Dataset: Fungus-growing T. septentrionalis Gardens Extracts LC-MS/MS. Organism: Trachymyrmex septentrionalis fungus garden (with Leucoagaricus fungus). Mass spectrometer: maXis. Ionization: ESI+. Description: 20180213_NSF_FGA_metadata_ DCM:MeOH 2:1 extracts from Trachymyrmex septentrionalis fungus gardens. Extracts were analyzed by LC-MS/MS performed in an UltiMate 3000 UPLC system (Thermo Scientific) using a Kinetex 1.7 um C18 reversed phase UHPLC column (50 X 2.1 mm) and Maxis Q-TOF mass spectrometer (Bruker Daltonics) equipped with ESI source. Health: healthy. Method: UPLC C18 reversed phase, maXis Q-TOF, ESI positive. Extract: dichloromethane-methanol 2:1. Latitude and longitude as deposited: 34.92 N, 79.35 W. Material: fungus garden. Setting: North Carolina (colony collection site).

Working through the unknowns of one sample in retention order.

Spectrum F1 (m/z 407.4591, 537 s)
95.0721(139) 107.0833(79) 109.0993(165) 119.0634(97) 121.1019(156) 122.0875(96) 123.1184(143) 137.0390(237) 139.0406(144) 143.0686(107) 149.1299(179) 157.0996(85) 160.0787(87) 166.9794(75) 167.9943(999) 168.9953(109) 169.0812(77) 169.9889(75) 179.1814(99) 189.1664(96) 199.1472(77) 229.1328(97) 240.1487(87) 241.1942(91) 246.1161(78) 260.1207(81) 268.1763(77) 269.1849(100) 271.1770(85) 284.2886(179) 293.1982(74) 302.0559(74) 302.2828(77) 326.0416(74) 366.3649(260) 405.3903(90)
Small ions: 121.1019 C9H13+. No formula scored well. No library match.

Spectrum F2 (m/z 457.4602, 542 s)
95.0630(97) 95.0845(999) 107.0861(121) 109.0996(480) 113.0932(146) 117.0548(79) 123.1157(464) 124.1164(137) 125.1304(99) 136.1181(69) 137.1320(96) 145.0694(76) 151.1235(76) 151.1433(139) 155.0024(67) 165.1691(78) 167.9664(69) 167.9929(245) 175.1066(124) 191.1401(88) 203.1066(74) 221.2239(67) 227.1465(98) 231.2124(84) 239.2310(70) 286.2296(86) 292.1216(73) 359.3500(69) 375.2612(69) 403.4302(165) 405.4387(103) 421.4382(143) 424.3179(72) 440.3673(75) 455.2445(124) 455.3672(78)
Neutral losses: 2 H2O to 421.4382, 3 H2O to 403.4302. Small ions: 151.1235 C9H15N2+, 117.0548 C5H9O3+, 107.0861 C8H11+. No formula scored well. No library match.

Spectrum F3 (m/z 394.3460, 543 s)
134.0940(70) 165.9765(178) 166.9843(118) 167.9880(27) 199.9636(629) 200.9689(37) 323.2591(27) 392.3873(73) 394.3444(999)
Best ion formula, uncertain: C28H44N+. This scan alone may not settle the call.

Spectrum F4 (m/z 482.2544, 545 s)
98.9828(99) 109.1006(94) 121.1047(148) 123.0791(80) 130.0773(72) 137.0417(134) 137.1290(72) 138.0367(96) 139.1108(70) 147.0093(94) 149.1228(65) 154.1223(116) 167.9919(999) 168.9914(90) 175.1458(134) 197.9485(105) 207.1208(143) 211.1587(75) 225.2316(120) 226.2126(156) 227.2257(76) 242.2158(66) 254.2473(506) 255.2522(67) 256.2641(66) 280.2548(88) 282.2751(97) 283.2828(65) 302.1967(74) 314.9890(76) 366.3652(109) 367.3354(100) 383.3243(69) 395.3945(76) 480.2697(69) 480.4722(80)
No formula scored well. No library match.

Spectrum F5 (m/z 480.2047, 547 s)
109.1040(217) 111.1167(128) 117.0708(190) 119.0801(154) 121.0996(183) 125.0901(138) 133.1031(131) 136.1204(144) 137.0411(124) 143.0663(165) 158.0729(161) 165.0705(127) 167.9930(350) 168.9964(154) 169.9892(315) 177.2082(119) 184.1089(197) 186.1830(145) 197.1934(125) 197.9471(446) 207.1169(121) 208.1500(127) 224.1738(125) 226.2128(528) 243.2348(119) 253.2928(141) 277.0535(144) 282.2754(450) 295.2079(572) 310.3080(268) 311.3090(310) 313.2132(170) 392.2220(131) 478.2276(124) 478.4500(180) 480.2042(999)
Small ions: 117.0708 C9H9+, 111.1167 C8H15+. No formula scored well. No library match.

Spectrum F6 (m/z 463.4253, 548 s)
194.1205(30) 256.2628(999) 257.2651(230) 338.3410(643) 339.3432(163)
Best ion formula, uncertain: C29H55N2O2+. (p = 0.85).
Possible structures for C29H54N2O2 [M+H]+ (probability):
  N-cyclohexyl-N-(cyclohexylcarbamoyl)hexadecanamide, CCCCCCCCCCCCCCCC(=O)N(C(=O)NC1CCCCC1)C1CCCCC1: 31%
  other: 69%

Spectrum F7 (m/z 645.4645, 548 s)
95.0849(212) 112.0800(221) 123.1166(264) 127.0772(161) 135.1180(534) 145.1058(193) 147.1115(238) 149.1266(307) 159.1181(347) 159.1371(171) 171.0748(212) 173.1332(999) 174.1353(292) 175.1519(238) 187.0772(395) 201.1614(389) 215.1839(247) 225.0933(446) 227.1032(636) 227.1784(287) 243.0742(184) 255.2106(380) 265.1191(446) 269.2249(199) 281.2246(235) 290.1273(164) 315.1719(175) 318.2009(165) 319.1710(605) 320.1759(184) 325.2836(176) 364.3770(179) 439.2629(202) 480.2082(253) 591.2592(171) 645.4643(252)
Small ions: 173.1332 C13H17+, 159.1181 C12H15+, 135.1180 C10H15+, 123.1166 C9H15+. No formula scored well. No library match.

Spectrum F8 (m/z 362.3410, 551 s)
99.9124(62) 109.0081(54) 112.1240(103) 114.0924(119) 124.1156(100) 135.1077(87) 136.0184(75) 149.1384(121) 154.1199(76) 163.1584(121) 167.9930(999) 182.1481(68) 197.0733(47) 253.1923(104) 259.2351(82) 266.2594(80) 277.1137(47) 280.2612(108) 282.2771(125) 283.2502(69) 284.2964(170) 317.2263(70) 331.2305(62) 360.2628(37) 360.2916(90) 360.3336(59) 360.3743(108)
Neutral losses: C6H6 to 284.2964. Best ion formula, uncertain: C24H44NO+. Some main peaks are unassigned, so the spectrum may be mixed.
